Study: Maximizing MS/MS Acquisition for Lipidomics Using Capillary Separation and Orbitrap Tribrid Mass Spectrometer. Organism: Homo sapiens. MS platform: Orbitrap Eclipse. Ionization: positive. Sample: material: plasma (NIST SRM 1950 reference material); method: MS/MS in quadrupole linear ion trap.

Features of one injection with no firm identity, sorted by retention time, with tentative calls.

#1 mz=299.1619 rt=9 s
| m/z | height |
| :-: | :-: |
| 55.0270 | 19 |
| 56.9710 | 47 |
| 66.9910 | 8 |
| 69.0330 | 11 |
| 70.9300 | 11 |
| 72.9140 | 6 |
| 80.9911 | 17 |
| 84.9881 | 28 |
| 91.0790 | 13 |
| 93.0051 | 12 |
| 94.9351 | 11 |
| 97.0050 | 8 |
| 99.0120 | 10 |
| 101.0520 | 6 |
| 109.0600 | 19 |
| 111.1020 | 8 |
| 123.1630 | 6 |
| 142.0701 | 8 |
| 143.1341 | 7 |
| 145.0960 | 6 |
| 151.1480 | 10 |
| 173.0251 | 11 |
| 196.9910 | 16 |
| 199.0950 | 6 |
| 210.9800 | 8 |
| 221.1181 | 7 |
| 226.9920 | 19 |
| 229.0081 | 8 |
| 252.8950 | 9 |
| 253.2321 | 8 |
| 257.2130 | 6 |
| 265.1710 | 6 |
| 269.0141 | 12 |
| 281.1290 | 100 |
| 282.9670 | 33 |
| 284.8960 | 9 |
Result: Formula: undetermined. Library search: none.

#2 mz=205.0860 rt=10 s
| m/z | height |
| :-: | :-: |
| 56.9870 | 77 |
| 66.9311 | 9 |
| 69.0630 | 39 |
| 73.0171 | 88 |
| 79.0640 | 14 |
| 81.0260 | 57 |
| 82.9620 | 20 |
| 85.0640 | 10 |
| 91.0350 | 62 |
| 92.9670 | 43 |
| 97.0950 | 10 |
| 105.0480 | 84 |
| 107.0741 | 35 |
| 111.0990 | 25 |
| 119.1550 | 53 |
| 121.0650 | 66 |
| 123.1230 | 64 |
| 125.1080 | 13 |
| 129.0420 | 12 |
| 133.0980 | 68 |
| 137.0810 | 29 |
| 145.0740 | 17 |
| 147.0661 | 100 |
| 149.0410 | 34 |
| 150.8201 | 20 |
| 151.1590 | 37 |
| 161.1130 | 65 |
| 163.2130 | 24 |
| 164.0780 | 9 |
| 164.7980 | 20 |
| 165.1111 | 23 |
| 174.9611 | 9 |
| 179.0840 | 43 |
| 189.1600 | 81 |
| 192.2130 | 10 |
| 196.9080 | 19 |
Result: Formula: undetermined. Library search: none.

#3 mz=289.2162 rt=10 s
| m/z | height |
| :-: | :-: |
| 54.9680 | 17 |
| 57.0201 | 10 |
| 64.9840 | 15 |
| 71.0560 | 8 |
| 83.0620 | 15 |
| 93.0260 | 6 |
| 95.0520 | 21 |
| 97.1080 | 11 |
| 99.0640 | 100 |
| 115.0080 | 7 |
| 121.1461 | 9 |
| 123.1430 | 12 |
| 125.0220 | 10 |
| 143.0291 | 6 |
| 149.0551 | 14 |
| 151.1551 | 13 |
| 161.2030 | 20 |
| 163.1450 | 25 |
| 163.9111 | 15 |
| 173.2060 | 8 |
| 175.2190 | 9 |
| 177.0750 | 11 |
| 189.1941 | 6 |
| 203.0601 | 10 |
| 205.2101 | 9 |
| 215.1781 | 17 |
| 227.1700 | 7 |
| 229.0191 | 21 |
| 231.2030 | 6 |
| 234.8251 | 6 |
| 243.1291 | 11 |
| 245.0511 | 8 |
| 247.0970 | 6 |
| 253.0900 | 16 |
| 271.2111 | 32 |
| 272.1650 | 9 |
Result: Best ion formula, uncertain: C19H29O2+. Much of the strong signal is not assigned to this ion.

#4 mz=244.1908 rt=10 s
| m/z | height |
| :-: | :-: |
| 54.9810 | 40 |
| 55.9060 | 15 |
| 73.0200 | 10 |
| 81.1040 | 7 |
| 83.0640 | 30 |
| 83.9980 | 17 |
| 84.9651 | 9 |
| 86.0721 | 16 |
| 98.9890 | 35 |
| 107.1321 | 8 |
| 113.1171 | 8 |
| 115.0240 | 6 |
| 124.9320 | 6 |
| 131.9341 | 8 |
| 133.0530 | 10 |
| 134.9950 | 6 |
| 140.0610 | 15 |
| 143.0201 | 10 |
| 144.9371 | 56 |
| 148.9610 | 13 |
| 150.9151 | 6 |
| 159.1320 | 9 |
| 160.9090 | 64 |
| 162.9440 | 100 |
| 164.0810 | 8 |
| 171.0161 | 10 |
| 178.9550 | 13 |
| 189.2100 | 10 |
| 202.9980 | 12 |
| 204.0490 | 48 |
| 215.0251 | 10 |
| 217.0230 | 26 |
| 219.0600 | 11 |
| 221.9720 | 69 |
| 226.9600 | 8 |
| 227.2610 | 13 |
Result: Best ion formula, uncertain: C13H26NO3+. Much of the strong signal is not assigned to this ion.

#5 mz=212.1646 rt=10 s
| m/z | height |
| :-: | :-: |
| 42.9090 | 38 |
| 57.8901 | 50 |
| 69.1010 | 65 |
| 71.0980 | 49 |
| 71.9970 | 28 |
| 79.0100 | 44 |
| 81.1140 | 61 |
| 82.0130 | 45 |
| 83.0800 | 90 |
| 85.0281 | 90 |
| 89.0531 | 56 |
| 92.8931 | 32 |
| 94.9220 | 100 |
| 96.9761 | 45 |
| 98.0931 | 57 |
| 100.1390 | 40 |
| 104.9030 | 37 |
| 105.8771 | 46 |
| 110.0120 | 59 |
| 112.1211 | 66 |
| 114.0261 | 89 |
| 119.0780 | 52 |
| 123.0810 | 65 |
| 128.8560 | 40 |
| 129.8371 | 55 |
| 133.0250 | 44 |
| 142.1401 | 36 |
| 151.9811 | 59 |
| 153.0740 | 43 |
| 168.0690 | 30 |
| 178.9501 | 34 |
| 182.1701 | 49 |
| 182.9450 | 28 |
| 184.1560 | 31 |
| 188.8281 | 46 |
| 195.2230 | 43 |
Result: Best ion formula, uncertain: C12H22NO2+.

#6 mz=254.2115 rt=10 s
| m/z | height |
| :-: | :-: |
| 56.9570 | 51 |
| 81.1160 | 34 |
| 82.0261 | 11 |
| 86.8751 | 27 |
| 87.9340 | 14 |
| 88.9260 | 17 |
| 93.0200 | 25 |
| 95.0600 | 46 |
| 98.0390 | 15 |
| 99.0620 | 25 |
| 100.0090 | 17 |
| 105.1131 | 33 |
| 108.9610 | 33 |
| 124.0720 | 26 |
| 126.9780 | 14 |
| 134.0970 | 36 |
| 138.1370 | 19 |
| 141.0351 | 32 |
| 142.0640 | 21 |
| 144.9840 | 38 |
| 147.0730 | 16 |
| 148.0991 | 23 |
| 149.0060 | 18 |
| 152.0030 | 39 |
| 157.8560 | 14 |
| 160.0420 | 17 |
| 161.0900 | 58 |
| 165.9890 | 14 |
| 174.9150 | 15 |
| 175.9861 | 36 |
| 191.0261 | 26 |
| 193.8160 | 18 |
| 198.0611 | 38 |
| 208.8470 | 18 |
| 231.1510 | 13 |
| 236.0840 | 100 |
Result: Best ion formula, uncertain: C15H28NO2+. Much of the strong signal is not assigned to this ion.

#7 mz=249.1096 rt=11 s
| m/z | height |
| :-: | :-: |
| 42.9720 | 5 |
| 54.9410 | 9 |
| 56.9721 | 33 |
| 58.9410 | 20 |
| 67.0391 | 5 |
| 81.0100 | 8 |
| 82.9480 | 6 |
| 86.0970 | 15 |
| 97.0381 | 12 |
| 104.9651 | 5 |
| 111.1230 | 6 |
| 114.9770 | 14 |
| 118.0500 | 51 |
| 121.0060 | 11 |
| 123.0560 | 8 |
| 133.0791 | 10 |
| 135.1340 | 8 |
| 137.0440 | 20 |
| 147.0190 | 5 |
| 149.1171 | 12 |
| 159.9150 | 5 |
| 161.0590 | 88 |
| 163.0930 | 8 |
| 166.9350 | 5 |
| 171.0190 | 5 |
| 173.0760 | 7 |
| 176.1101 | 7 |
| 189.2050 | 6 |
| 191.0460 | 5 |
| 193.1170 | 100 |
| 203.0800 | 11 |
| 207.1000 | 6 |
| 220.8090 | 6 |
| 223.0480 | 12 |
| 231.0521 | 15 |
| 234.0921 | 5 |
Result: Formula: undetermined. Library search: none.

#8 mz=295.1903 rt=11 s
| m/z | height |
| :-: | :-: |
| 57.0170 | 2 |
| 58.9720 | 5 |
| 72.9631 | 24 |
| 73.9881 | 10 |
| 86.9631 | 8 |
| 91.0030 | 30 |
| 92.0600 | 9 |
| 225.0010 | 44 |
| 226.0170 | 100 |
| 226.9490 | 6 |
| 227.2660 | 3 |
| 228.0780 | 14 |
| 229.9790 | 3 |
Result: Likely siloxane background ion. A better scan would help confirm this. (p = 0.93)
